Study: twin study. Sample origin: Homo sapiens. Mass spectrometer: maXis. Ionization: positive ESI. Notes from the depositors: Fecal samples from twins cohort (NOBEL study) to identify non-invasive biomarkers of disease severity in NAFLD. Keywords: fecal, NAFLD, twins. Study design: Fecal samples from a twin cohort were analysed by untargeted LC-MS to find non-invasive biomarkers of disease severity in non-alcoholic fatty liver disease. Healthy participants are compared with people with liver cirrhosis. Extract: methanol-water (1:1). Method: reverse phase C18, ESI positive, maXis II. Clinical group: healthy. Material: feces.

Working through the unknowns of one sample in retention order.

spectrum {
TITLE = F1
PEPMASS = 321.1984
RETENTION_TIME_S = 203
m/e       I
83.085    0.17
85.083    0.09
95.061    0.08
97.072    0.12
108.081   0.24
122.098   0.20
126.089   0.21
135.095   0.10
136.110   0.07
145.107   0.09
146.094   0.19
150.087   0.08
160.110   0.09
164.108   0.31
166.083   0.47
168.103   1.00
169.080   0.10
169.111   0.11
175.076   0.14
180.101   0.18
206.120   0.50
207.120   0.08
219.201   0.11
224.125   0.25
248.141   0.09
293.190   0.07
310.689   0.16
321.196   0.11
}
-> Small ions: 145.107 C5H13N4O+, 108.081 C7H10N+, 83.085 C6H11+.

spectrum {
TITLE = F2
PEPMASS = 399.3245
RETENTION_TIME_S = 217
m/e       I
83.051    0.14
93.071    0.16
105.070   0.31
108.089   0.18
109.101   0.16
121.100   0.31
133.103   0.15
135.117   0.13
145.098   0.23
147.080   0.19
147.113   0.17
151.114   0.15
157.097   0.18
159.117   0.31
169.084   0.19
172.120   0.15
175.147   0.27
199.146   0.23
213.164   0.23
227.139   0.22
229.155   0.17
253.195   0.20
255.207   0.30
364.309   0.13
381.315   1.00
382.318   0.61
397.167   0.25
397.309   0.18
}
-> Ion formula C27H43O2+; adduct and structure open.

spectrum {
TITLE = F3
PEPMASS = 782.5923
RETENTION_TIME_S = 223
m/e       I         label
119.086   0.14      C9H11+
121.101   0.13      C9H13+
133.101   0.12      C10H13+
135.116   0.16      C10H15+
145.099   0.13
147.118   0.21
163.148   0.12      C12H19+
175.148   0.18      C13H19+
189.166   0.13
201.166   0.18
215.177   0.25      C16H23+
229.190   0.12
243.173   0.13      C17H23O+
261.181   0.14
321.260   0.20      C17H37O5+
339.270   0.36
355.261   0.36      C24H35O2+
356.295   0.80      C24H38NO+
357.284   1.00
358.286   0.22
373.278   0.20
374.281   0.23      C27H36N+
374.305   0.28      C24H40NO2+
375.292   0.18      C27H37N+•
389.268   0.12      C24H37O4+
391.283   0.62      C24H39O4+
392.315   0.45      C24H42NO3+
393.321   0.14
}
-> Tentative composition C48H80NO7+.
